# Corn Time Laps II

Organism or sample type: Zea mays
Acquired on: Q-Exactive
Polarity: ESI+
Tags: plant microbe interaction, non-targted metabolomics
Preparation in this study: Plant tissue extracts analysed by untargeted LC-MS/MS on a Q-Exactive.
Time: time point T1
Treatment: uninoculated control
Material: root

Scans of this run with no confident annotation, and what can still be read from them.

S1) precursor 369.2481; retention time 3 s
strong (>30%): 83.0493 [C5H7O+]
medium (5-30%): 141.0908 [C8H13O2+] 127.0752 [C7H11O2+] 87.0440 [C4H7O2+] 99.0444 [C5H7O2+] 239.0223 129.0905 [C7H13O2+] 267.9042 81.0696 [C6H9+]
weak (<5%): 75.0297
Annotation?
Likely formula C17H36O8 ([M+H]+, ion C17H37O8+). Estimated probability 0.82.
Ranked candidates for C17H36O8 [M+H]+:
- pentaerythritol propoxylate (5/4 PO/OH), CC(O)COCC(COCC(C)O)(COCC(C)O)COCC(C)O 30%
- OCCCOCC(COCCCO)(COCCCO)COCCCO 14%
- COCCOCC(COCCOC)(COCCOC)COCCOC 4%
- CC(CO)OCC(COC(C)CO)(COC(C)CO)COC(C)CO 3%
- not listed 49%

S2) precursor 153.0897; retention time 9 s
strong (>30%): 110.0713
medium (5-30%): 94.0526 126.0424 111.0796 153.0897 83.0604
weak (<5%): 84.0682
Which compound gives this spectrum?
Small ions: 110.0713 C5H8N3+, 83.0604 C4H7N2+.

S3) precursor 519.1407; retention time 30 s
strong (>30%): 171.0111 [C7H7O3S+] 196.0428 [C9H10NO2S+] 177.0329 317.0801 [C12H17N2O6S+]
medium (5-30%): 130.0500 [C5H8NO3+] 179.0485 371.0917 [C15H19N2O7S+] 446.1227 [C17H24N3O9S+ loss of C2H3NO2] 299.0691 [C12H15N2O5S+] 210.0220 [C9H8NO3S+]
Identity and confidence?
Likely formula C19H26N4O11S ([M+H]+, ion C19H27N4O11S+). Estimated probability 0.81.

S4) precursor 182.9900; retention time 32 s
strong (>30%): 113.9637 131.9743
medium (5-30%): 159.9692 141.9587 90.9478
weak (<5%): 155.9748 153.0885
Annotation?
Reads as inorganic or metal-containing ion. Estimated probability 0.80.

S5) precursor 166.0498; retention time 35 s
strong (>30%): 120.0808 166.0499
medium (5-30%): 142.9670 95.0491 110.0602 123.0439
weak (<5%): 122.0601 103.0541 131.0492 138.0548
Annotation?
The ion is C8H8NO3+. A better scan would help confirm this. Much of the strong signal is not assigned to this ion.

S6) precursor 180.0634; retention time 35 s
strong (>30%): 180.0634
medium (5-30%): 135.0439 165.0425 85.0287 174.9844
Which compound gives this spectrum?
The ion is C7H11NNaO3+. This ion alone may not settle the call.

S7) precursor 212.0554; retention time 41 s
strong (>30%): 139.0389 [C7H7O3+ loss of C2H3NO2] 138.0549 [C7H8NO2+ loss of C2H2O3] 110.0600 [C6H8NO+]
medium (5-30%): 111.0440 [C6H7O2+] 166.0496 [C8H8NO3+ loss of CH2O2]
weak (<5%): 194.0461
Annotation?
[M+H]+ of C9H9NO5, probably DIMBOA, COc1ccc2c(c1)OC(O)C(=O)N2O. Estimated probability 0.74.
Ranked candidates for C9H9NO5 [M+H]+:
- DIMBOA, COc1ccc2c(c1)OC(O)C(=O)N2O 74%
- 2,5-dihydroxy-7-methoxy-4H-1,4-benzoxazin-3-one, COc1cc(O)c2c(c1)OC(O)C(=O)N2 3%
- not listed 23%

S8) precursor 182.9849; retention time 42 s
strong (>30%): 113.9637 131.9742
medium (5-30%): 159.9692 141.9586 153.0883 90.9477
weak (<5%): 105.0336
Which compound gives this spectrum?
Reads as inorganic or metal-containing ion. Estimated probability 0.80.

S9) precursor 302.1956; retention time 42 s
strong (>30%): 102.0914 [C5H12NO+] 302.1953 [C15H28NO5+ precursor]
medium (5-30%): 123.1167 [C9H15+] 81.0701 [C6H9+]
weak (<5%): 128.1067
What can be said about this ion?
[M+H]+ of C15H27NO5; best candidate, uncertain: CC1(C)CC(OC(=O)CCC(=O)O)CC(C)(C)N1CCO. Estimated probability 0.55.
Ranked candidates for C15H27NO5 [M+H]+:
- CC1(C)CC(OC(=O)CCC(=O)O)CC(C)(C)N1CCO 55%
- CC1(C)CC(O)CC(C)(C)N1CCOC(=O)CCC(=O)O 7%
- CCON1C(C)(C)CC(OC(=O)CCC(=O)O)CC1(C)C 3%
- not listed 35%

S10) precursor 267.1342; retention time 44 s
strong (>30%): 121.0647 [C8H9O+ (piece *CCc1ccc(O)cc1)]
medium (5-30%): 138.0914 [C8H12NO+ (piece *NCCc1ccc(O)cc1)] 250.1068 [C13H16NO4+ loss of NH3] 267.1334 [C13H19N2O4+ precursor] 130.0500 [C5H8NO3+ (piece *C(=O)CCC(N)C(=O)O)] 84.0446 [C4H6NO+]
weak (<5%): 221.1280 [C12H17N2O2+ loss of CH2O2] 98.9840 225.7434 81.0446
Annotation?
[M+H]+ of C13H18N2O4, probably gamma-glutamyltyramine, NC(CCC(=O)NCCc1ccc(O)cc1)C(=O)O. Likely class: Carboxylic acids and derivatives. Estimated probability 0.72.
Ranked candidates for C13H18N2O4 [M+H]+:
- gamma-glutamyltyramine, NC(CCC(=O)NCCc1ccc(O)cc1)C(=O)O 72%
- NC(=O)CCC(NCCc1ccc(O)cc1)C(=O)O 3%
- not listed 25%

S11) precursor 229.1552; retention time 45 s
strong (>30%): 116.0705 [C5H10NO2+] 86.0965 [C5H12N+]
medium (5-30%): 229.1547 [C11H21N2O3+ precursor]
weak (<5%): 96.8752 96.0243 90.9563
What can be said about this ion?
[M+H]+ of C11H20N2O3; a weak lead is H-Ile-Pro-OH, CCC(C)C(N)C(=O)N1CCCC1C(=O)O or something close to it. Likely class: Carboxylic acids and derivatives. Estimated probability 0.53.
Ranked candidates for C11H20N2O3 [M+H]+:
- H-Ile-Pro-OH, CCC(C)C(N)C(=O)N1CCCC1C(=O)O 37%
- Leucylproline, CC(C)CC(N)C(=O)N1CCCC1C(=O)O 6%
- not listed 57%

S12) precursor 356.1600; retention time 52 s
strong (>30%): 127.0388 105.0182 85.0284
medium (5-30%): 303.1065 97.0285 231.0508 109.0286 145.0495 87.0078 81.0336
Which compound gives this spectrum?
Small ions: 109.0286 C6H5O2+, 105.0182 C3H5O4+, 97.0285 C5H5O2+, 87.0078 C3H3O3+, 85.0284 C4H5O2+, 81.0336 C5H5O+.

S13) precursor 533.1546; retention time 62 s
strong (>30%): 196.0426 [C9H10NO2S+] 177.0328 210.0220 [C9H8NO3S+] 299.0693 [C12H15N2O5S+] 198.0217 [C8H8NO3S+]
medium (5-30%): 251.0480 233.0595 130.0500 [C5H8NO3+] 337.0495 [C14H13N2O6S+] 231.0433
Identity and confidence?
Likely formula C20H28N4O11S ([M+H]+, ion C20H29N4O11S+). Likely class: Carboxylic acids and derivatives. Estimated probability 0.80.

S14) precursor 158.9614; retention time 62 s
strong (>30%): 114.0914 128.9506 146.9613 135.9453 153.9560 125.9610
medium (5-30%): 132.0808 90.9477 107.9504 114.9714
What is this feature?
Reads as inorganic or metal-containing ion. Estimated probability 0.80.

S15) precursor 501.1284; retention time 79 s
strong (>30%): 189.0331 143.0274 [C5H7N2OS+]
medium (5-30%): 104.0163 [C3H6NOS+] 166.0499 [C8H8NO3+] 138.0548 [C7H8NO2+] 171.0221 177.0320 261.0554 414.1433 190.7903
Best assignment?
Best ion formula, uncertain: C19H25N4O10S+. Estimated probability 0.64.

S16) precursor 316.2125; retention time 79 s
strong (>30%): 316.2117 [C16H30NO5+ precursor] 216.1232 [C10H18NO4+]
medium (5-30%): 159.0650 [C7H11O4+] 176.0916 [C7H14NO4+]
weak (<5%): 102.0911 [C5H12NO+] 115.0390 229.1541 99.0443 123.1166 227.9631
Which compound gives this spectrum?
[M+H]+ of C16H29NO5; best candidate, uncertain: COC(=O)CCC(=O)OCCN1C(C)(C)CC(O)CC1(C)C. Estimated probability 0.65.
Ranked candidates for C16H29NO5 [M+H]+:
- COC(=O)CCC(=O)OCCN1C(C)(C)CC(O)CC1(C)C 65%
- C=C(CC(=O)OC)OOCCN1C(C)(C)CC(O)CC1(C)C 6%
- COC(=O)CCC(=O)OCCN1C(C)(C)CCC(O)C1(C)C 3%
- not listed 26%

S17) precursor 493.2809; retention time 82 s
strong (>30%): 493.2812 [C28H37N4O4+ precursor]
medium (5-30%): 265.0858 [C17H13O3+] 112.1117 [C7H14N+] 464.2536 [C27H34N3O4+ loss of CH3N] 178.7961 348.1749 [C26H22N+] 313.2113 [C16H29N2O4+] 91.8838 138.8415 190.9252
What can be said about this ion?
Best ion formula, uncertain: C28H37N4O4+. A better scan would help confirm this. Estimated probability 0.73.

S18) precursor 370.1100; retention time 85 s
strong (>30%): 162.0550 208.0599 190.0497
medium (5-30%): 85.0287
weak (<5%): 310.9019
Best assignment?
Candidate ion formulas, none certain: C20H20NO4S+ (score 0.55, explains 93%); C14H21NNaO9+ (score 0.17, explains 93%). The first would be C20H19NO4S as [M+H]+. Under C20H20NO4S+: assigned ions: 208.0599 C10H10NO4+, 190.0497 C10H8NO3+, 162.0550 C9H8NO2+, 85.0287 C4H5O2+.

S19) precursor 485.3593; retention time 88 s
strong (>30%): 102.0914 [C5H12NO+] 485.3573 [C26H49N2O6+ precursor]
medium (5-30%): 302.1949 [C15H28NO5+ (piece *OC(=O)CCC(=O)OC1CC(C)(C)N(CCO)C(C)(C)C1)]
weak (<5%): 84.0811 [C5H10N+ tetrahydropyridinium (piperidine type)] 123.1164 [C9H15+] 260.7944 216.0161 130.9564 128.1065 180.8061
What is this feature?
[M+H]+ of C26H48N2O6, probably CC1(C)CC(OC(=O)CCC(=O)OC2CC(C)(C)N(CCO)C(C)(C)C2)CC(C)(C)N1CCO. Likely class: Piperidines. Estimated probability 0.71.
Ranked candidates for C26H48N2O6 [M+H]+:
- CC1(C)CC(OC(=O)CCC(=O)OC2CC(C)(C)N(CCO)C(C)(C)C2)CC(C)(C)N1CCO 71%
- CCON1C(C)(C)CC(OC(=O)CCC(=O)OC2CC(C)(C)N(OCC)C(C)(C)C2)CC1(C)C 4%
- not listed 25%

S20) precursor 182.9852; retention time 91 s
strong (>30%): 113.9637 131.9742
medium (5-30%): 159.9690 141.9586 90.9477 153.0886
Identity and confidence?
Reads as inorganic or metal-containing ion. Estimated probability 0.80.

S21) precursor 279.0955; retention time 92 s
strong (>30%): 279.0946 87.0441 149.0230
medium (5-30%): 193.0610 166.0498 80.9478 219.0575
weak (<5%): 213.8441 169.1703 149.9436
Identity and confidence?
Small ions: 87.0441 C4H7O2+.

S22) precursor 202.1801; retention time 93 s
strong (>30%): 202.1800 [C11H24NO2+ precursor] 123.1169 [C9H15+ loss of C2H9NO2]
medium (5-30%): 102.0912 [C5H12NO+] 146.1171 [C7H16NO2+ loss of C4H8] 81.0701 [C6H9+] 160.0292
weak (<5%): 150.1321
What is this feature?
[M+H]+ of C11H23NO2, probably 4-Hydroxy-1-(2-hydroxyethyl)-2,2,6,6-tetramethylpiperidine, CC1(C)CC(O)CC(C)(C)N1CCO. Estimated probability 0.79.
Ranked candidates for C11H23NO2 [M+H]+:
- 4-Hydroxy-1-(2-hydroxyethyl)-2,2,6,6-tetramethylpiperidine, CC1(C)CC(O)CC(C)(C)N1CCO 79%
- 1-(1-hydroxyethyl)-2,2,6,6-tetramethylpiperidin-4-ol, CC(O)N1C(C)(C)CC(O)CC1(C)C 5%
- not listed 16%

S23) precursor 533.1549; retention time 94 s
strong (>30%): 196.0426 [C9H10NO2S+] 177.0328
medium (5-30%): 299.0691 [C12H15N2O5S+] 210.0222 [C9H8NO3S+] 166.0500 [C8H8NO3+] 251.0483 198.0219 [C8H8NO3S+] 179.0485 458.1235 [C18H24N3O9S+ loss of C2H5NO2] 130.0498 [C5H8NO3+]
Identity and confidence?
Likely formula C20H28N4O11S ([M+H]+, ion C20H29N4O11S+). Likely class: Carboxylic acids and derivatives. Estimated probability 0.81.

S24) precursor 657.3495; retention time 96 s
strong (>30%): 657.3494 [C34H49N4O9+ precursor] 147.0440 [C9H7O2+]
medium (5-30%): 204.1020 [C12H14NO2+] 129.1386 [C7H17N2+] 112.1120 [C7H14N+] 275.1749 [C16H23N2O2+] 537.2911 [C26H41N4O8+] 203.1177 [C12H15N2O+] 522.2807 [C26H40N3O8+] 155.1178 [C8H15N2O+]
What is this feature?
Best ion formula, uncertain: C34H49N4O9+. Estimated probability 0.74.
Ranked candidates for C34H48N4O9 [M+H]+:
- O=C1CC(c2ccc(O)cc2)NCCCNCCCCN(C(=O)C=Cc2ccc(OC3OC(CO)C(O)C(O)C3O)cc2)CCCN1 (in silico) 11%
- O=C1CC(c2ccc(OC3OC(CO)C(O)C(O)C3O)cc2)NCCCNCCCCN(C(=O)C=Cc2ccc(O)cc2)CCCN1 (in silico) 3%
- not listed 86%

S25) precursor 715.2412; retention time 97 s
strong (>30%): 194.0446 [C9H8NO4+] 166.0499 [C8H8NO3+] 212.0552 [C9H10NO5+]
medium (5-30%): 85.0283 [C4H5O2+] 145.0494 [C6H9O4+] 127.0387 [C6H7O3+] 163.0589
weak (<5%): 602.5901 270.2024 605.9363
What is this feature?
[M+NH4]+ of C27H39NO20; a weak lead is HMBOA dihexose, COc1ccc2c(c1)OC(OC1OC(CO)C(O)C(OC3OC(CO)C(OC4OC(CO)C(O)C(O)C4O)C(O)C3O)C1O)C(=O)N2O or something close to it. Likely class: Benzoxazines. Estimated probability 0.52.
Ranked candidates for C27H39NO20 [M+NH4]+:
- HMBOA dihexose, COc1ccc2c(c1)OC(OC1OC(CO)C(O)C(OC3OC(CO)C(OC4OC(CO)C(O)C(O)C4O)C(O)C3O)C1O)C(=O)N2O 23%
- not listed 77%

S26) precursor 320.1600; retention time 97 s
strong (>30%): 120.0575 [C8H8O+•] 320.1617 [C16H22N3O4+ precursor]
medium (5-30%): 123.1166 [C9H15+] 278.1320 303.1268
weak (<5%): 81.0701 [C6H9+] 137.9907 211.1765 117.9298
Identity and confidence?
Best ion formula, uncertain: C16H22N3O4+. This ion alone may not settle the call. Estimated probability 0.72.

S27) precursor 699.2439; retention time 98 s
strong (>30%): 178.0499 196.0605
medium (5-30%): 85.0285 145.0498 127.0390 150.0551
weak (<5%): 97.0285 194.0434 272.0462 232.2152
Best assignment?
Small ions: 127.0390 C6H7O3+, 85.0285 C4H5O2+.

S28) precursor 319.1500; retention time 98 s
strong (>30%): 277.1293 [C13H17N4O3+ loss of CH2N2] 319.1508 [C14H19N6O3+ precursor] 302.1227
medium (5-30%): 259.1188 [C13H15N4O2+ loss of CH4N2O] 231.0768 [C12H11N2O3+ loss of C2H8N4] 129.0183 317.0646
weak (<5%): 94.9597
Identity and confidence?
Best ion formula, uncertain: C14H19N6O3+. Estimated probability 0.77.

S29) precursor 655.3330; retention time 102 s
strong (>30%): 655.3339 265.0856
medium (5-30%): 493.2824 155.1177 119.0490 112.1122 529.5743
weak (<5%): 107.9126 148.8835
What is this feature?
Losses from the precursor: C6H10O5 to 493.2824. Small ions: 112.1122 C7H14N+.

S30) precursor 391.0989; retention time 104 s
strong (>30%): 149.0233 [C8H5O3+] 391.0989 [C17H20NaO9+ precursor] 207.0987 [C10H16NaO3+] 177.0549 [C10H9O3+] 177.0885 [C9H14NaO2+]
medium (5-30%): 199.0367 [C10H8NaO3+] 194.0443 145.0284 [C9H5O2+] 215.0523 [C7H12NaO6+] 167.0331 [C8H7O4+]
What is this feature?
[M+Na]+ of C17H20O9; probably 3-O-Feruloylquinic acid, COc1cc(C=CC(=O)OC2CC(O)(C(=O)O)CC(O)C2O)ccc1O or a near isomer. A better scan would help confirm this. Estimated probability 0.71.
Ranked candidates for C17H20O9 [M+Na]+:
- 3-O-Feruloylquinic acid, COc1cc(C=CC(=O)OC2CC(O)(C(=O)O)CC(O)C2O)ccc1O 26%
- 4-Feruloylquinic acid, COc1cc(C=CC(=O)OC2C(O)CC(O)(C(=O)O)CC2O)ccc1O 19%
- COc1ccc(C=CC(=O)OC2C(O)CC(O)(C(=O)O)CC2O)cc1O 3%
- not listed 52%

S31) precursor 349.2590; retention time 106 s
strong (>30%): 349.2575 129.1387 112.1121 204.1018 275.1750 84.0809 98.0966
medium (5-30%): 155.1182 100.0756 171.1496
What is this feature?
Small ions: 171.1496 C9H19N2O+, 155.1182 C8H15N2O+, 129.1387 C7H17N2+, 112.1121 C7H14N+, 100.0756 C5H10NO+, 98.0966 C6H12N+, 84.0809 C5H10N+. Candidate ion formulas, none certain: C19H33N4O2+ (score 0.46, explains 86%).

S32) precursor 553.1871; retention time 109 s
strong (>30%): 194.0446 [C9H8NO4+] 166.0498 [C8H8NO3+] 212.0553 [C9H10NO5+]
medium (5-30%): 85.0284 [C4H5O2+] 145.0495 [C6H9O4+]
weak (<5%): 110.0599 138.0548 127.0388 123.0439 97.0283
What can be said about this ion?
[M+NH4]+ of C21H29NO15; a weak lead is DIBOA dihexose, COc1ccc2c(c1)OC(OC1OC(CO)C(O)C(OC3OC(CO)C(O)C(O)C3O)C1O)C(=O)N2O or something close to it. Likely class: Benzoxazines. Estimated probability 0.53.
Ranked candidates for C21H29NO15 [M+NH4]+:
- DIBOA dihexose, COc1ccc2c(c1)OC(OC1OC(CO)C(O)C(OC3OC(CO)C(O)C(O)C3O)C1O)C(=O)N2O 26%
- COc1ccc2c(c1)OC(OC1OC(CO)C(O)C(O)C1O)C(=O)N2OC1OC(CO)C(O)C(O)C1O 13%
- COc1ccc2c(c1)OC(OC1OC(COC3OC(CO)C(O)C(O)C3O)C(O)C(O)C1O)C(=O)N2O (in silico) 5%
- COc1ccc2c(c1)OC(OC1OC(CO)C(OC3OC(CO)C(O)C(O)C3O)C(O)C1O)C(=O)N2O (in silico) 3%
- DIMBOA + O-Hex-Hex, COc1ccc2c(c1)OC(OC1OC(CO)C(O)C(O)C1OC1OC(CO)C(O)C(O)C1O)C(=O)N2O (in silico) 3%
- not listed 50%

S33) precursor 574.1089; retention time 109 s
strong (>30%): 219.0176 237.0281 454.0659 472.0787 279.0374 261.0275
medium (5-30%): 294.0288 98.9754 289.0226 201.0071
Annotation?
Candidate ion formulas, none certain: C19H30NO15P2+ (score 0.16, explains 100%).

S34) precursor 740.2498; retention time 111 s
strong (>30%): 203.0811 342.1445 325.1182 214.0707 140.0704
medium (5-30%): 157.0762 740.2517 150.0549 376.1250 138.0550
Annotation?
Small ions: 157.0762 C10H9N2+, 138.0550 C7H8NO2+.
